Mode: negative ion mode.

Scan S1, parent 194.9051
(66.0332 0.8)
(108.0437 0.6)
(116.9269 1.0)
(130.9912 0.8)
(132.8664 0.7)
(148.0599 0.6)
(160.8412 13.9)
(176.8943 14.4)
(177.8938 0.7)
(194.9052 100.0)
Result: Reads as inorganic or metal-containing ion. Observed at 756 s. Collision energy 30.

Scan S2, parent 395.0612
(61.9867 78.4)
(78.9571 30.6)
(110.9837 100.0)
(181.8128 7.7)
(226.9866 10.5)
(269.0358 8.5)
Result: Reads as inorganic or metal-containing ion. Observed at 755 s. Collision energy 30.

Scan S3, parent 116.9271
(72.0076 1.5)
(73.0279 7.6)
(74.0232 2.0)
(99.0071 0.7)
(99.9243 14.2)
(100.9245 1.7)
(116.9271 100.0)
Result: No annotation. Observed at 756 s. Collision energy 30.

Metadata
Source: Mus musculus
Instrument: Thermo Q Exactive Orbitrap
Preparation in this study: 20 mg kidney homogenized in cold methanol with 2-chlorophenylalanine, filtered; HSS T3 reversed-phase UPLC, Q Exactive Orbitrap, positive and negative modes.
Run details: method: negative mode; treatment: unilateral ischemia-reperfusion (UIR); time: day 21 after surgery; strain: C57BL/6; material: kidney
Project: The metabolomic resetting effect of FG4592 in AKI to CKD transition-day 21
